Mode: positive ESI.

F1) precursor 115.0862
above 50% of base peak | 115.0866 [precursor]
15-50% | 58.0654 [C3H8N+ (C2H3NO lost)]
4-15% | 87.0917 [C4H11N2+ (CO lost)]
below 4% | 56.0498 [C3H6N+ (C2H5NO lost)]
Interpretation: Ion C5H11N2O+, likely [M+H]+ of C5H10N2O; structure open. It comes off at 445 s.
Structure candidates for C5H10N2O [M+H]+, most likely first: 1,3-Dimethyl-2-imidazolidinone, CN1CCN(C)C1=O (0.34); 1-methylpiperazin-2-one, CN1CCNCC1=O (0.07); none of these (0.59)

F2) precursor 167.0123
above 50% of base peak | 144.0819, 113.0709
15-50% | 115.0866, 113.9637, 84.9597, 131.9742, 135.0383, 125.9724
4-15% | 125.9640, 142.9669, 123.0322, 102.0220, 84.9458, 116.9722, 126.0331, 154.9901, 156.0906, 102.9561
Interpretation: Reads as inorganic or metal-containing ion. This scan alone may not settle the call. It comes off at 448 s.

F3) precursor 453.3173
above 50% of base peak | 453.3188 [precursor], 115.0366 [C3H8NaO3+]
15-50% | 371.1622
4-15% | 316.9745, 298.9643, 361.2698
below 4% | 137.0690, 115.0864, 316.8171, 286.9654, 191.2475, 331.8839, 80.9479, 386.3918, 339.1686
Interpretation: Best ion formula, uncertain: C24H46NaO6+. This scan alone may not settle the call. It comes off at 446 s.

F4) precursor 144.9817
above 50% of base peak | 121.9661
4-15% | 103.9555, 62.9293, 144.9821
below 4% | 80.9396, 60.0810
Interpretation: Reads as inorganic or metal-containing ion. It comes off at 448 s.

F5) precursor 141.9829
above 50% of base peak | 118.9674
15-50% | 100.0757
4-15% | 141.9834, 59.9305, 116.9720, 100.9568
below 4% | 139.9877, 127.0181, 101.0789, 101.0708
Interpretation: Reads as inorganic or metal-containing ion. It comes off at 450 s.

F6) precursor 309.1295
above 50% of base peak | 309.1305 [precursor], 137.0598 [C8H9O2+ (C4H8N6O2 lost)]
15-50% | 277.1789
4-15% | 231.1751, 111.0441 [C6H7O2+ (C6H10N6O2 lost)], 220.9052, 90.9767, 203.1795, 249.1848
below 4% | 202.8954, 295.1907, 213.1618, 161.0970, 135.1165, 95.0854 [C7H11+], 179.1070, 163.1114, 175.1116
Interpretation: Best ion formula, uncertain: C12H17N6O4+. This spectrum alone may not be enough to confirm it. It comes off at 455 s.

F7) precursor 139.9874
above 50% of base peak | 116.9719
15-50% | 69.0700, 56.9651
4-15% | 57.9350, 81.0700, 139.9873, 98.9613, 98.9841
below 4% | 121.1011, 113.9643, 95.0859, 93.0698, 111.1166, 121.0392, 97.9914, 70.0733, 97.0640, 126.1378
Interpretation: Reads as inorganic or metal-containing ion. It comes off at 438 s.

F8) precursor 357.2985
above 50% of base peak | 121.1012 [C9H13+], 135.1168 [C10H15+], 95.0854 [C7H11+], 81.0698 [C6H9+], 109.1012 [C8H13+], 247.2419 [C18H31+ (C3H10O4 lost)], 83.0855 [C6H11+]
15-50% | 149.1325 [C11H17+], 69.0700 [C5H9+], 97.1012 [C7H13+], 67.0544 [C5H7+], 265.2508, 107.0855 [C8H11+], 71.0855 [C5H11+], 57.0702 [C4H9+], 123.1167 [C9H15+], 339.2893 [C21H39O3+ (H2O lost)], 163.1475 [C12H19+ (C9H22O4 lost)]
Interpretation: Tentatively the lipid MG 18:1 (C21H40O4, [M+H]+). It comes off at 441 s.

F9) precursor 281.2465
above 50% of base peak | 217.0495
15-50% | 83.0855 [C6H11+ (C12H22O2 lost)], 97.1012 [C7H13+ (C11H20O2 lost)], 69.0700 [C5H9+], 199.0389, 245.2263 [C18H29+ (2 H2O lost)], 95.0855 [C7H11+ (C11H22O2 lost)], 81.0699 [C6H9+], 109.1012 [C8H13+ (C10H20O2 lost)], 111.1168 [C8H15+ (C10H18O2 lost)], 84.9596, 133.1012 [C10H13+ (C8H20O2 lost)], 147.1167 [C11H15+ (C7H18O2 lost)], 57.0702 [C4H9+], 161.1326, 121.1012 [C9H13+ (C9H20O2 lost)]
4-15% | 149.1326 [C11H17+ (C7H16O2 lost)], 119.0856 [C9H11+ (C9H22O2 lost)]
Interpretation: The ion is C18H33O2+. It comes off at 437 s.

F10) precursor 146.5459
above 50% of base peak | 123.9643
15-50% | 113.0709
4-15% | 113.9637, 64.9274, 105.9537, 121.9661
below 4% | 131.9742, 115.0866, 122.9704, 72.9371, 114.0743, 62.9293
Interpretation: Reads as inorganic or metal-containing ion. It comes off at 458 s.

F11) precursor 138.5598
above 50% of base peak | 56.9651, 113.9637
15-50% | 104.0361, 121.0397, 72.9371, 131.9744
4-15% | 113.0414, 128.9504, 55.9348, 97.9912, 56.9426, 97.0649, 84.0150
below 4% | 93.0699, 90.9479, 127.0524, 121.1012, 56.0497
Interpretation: Reads as inorganic or metal-containing ion. It comes off at 451 s.

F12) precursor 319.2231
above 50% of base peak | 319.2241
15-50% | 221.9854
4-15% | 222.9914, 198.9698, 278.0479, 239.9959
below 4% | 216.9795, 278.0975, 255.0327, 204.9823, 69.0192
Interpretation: Best ion formula, uncertain: C18H32NaO3+. This ion alone may not settle the call. It comes off at 454 s.

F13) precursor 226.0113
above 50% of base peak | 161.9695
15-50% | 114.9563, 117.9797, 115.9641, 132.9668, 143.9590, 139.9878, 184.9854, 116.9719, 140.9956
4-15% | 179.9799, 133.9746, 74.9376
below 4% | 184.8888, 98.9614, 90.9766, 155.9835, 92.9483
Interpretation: Reads as inorganic or metal-containing ion. It comes off at 452 s.

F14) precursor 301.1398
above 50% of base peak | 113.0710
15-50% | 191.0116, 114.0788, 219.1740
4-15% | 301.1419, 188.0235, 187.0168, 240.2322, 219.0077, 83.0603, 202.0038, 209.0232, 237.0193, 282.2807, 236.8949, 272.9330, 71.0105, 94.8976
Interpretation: Best ion formula, uncertain: C16H22NaO4+. This ion alone may not settle the call. Some main peaks are unassigned, so the spectrum may be mixed. It comes off at 454 s.

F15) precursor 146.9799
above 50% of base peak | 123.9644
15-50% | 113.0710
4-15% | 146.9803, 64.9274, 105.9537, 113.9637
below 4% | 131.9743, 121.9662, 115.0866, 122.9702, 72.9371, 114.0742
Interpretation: Reads as inorganic or metal-containing ion. It comes off at 450 s.

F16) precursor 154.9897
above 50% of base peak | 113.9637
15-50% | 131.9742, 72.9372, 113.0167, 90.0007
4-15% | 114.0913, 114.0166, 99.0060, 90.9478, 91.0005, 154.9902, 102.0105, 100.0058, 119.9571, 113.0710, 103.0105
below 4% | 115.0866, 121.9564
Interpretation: Likely iron adduct ion: FeC4H7N2O+. It comes off at 463 s.

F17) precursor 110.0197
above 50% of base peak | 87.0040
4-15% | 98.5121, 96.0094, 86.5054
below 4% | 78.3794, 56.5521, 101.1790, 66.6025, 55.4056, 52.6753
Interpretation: Likely magnesium adduct ion: MgC2H4N3O+. This scan alone may not settle the call. It comes off at 448 s.

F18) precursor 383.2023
above 50% of base peak | 383.2036 [precursor]
15-50% | 327.1414 [C14H24NaO7+ (C4H8 lost)]
4-15% | 267.1195 [C12H20NaO5+ (C6H12O2 lost)], 281.1364 [C13H22NaO5+ (C5H10O2 lost)]
below 4% | 341.2058, 137.0685, 80.9480, 72.0805, 118.0858, 342.2077, 113.0714, 211.7653, 277.1093, 336.8964, 272.9029, 207.0622 [C9H12NaO4+ (C9H20O3 lost)], 237.7886, 82.1062
Interpretation: Tentatively Tributyl citrate, CCCCOC(=O)CC(O)(CC(=O)OCCCC)C(=O)OCCCC (C18H32O7, [M+Na]+). Class: Carboxylic acids and derivatives. It comes off at 453 s.
Structure candidates for C18H32O7 [M+Na]+, most likely first: Tributyl citrate, CCCCOC(=O)CC(O)(CC(=O)OCCCC)C(=O)OCCCC (0.70); tris(2-methylpropyl) 2-hydroxypropane-1,2,3-tricarboxylate, CC(C)COC(=O)CC(O)(CC(=O)OCC(C)C)C(=O)OCC(C)C (0.12); none of these (0.18)

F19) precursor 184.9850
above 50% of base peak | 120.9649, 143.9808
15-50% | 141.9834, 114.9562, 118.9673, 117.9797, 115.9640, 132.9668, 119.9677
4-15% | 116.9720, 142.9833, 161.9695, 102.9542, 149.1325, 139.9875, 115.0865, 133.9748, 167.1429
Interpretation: Reads as inorganic or metal-containing ion. It comes off at 437 s.

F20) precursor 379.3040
above 50% of base peak | 89.0597 [C4H9O2+], 133.0858 [C6H13O3+]
15-50% | 85.1012 [C6H13+]
4-15% | 57.0702 [C4H9+], 71.0857 [C5H11+], 337.2043, 80.9478, 355.2154, 177.1127 [C8H17O4+], 239.1488 [C10H23O6+ (C10H20 lost)]
below 4% | 356.2149, 137.0684, 319.1942, 151.0966, 195.1225, 338.2035, 343.2243, 353.7288
Interpretation: Tentatively 2-[2-[2-[2-(2-decoxyethoxy)ethoxy]ethoxy]ethoxy]ethanol, CCCCCCCCCCOCCOCCOCCOCCOCCO or a related isomer (C20H42O6, [M+H]+). It comes off at 437 s.
Structure candidates for C20H42O6 [M+H]+, most likely first: 2-[2-[2-[2-(2-decoxyethoxy)ethoxy]ethoxy]ethoxy]ethanol, CCCCCCCCCCOCCOCCOCCOCCOCCO (0.61); CCCCCCC(C)CCOCCOCCOCCOCCOCCO (0.03); none of these (0.36)

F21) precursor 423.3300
above 50% of base peak | 89.0597 [C4H9O2+]
15-50% | 133.0859 [C6H13O3+], 71.0856 [C5H11+], 85.1013 [C6H13+]
4-15% | 57.0702 [C4H9+], 331.2634, 177.1121 [C8H17O4+]
below 4% | 87.0441, 83.0854, 107.0702, 303.2694
Interpretation: Tentatively CCCCCCCCCCOCCOCCOCCOCCOCCOCCO or a related isomer (C22H46O7, [M+H]+). It comes off at 437 s.
Structure candidates for C22H46O7 [M+H]+, most likely first: CCCCCCCCCCOCCOCCOCCOCCOCCOCCO (0.60); none of these (0.40)

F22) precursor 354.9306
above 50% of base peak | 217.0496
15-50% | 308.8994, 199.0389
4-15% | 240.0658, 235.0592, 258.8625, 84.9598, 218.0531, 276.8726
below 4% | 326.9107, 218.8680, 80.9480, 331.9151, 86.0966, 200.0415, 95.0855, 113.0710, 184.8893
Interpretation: Reads as inorganic or metal-containing ion. This scan alone may not settle the call. It comes off at 456 s.

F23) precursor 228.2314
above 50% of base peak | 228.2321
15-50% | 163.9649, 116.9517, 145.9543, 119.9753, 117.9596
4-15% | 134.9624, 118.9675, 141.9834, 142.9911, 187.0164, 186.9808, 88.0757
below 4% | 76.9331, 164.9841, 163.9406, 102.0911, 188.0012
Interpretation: Reads as inorganic or metal-containing ion. It comes off at 458 s.

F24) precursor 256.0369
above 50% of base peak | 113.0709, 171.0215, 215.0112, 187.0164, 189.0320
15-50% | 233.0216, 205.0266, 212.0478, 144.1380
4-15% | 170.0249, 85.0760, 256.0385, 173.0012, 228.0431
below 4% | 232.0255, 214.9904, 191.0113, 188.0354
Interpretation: Neutral losses: CO2 to 212.0478. Low-mass fragments fit 113.0709 C5H9N2O+. No confident formula. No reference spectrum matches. It comes off at 460 s.

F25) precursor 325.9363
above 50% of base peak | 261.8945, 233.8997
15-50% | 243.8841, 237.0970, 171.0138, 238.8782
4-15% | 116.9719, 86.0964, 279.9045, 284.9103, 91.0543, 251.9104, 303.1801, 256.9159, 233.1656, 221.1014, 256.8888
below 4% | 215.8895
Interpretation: Reads as inorganic or metal-containing ion. It comes off at 457 s.

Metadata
Source: Ursus arctos
MS platform: Q Exactive
Preparation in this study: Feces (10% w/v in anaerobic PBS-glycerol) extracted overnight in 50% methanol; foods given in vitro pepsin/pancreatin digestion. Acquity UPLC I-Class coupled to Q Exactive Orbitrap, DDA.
Extract: 50% methanol
Material: feces
Method: LC-MS/MS, Q Exactive, DDA
Dataset: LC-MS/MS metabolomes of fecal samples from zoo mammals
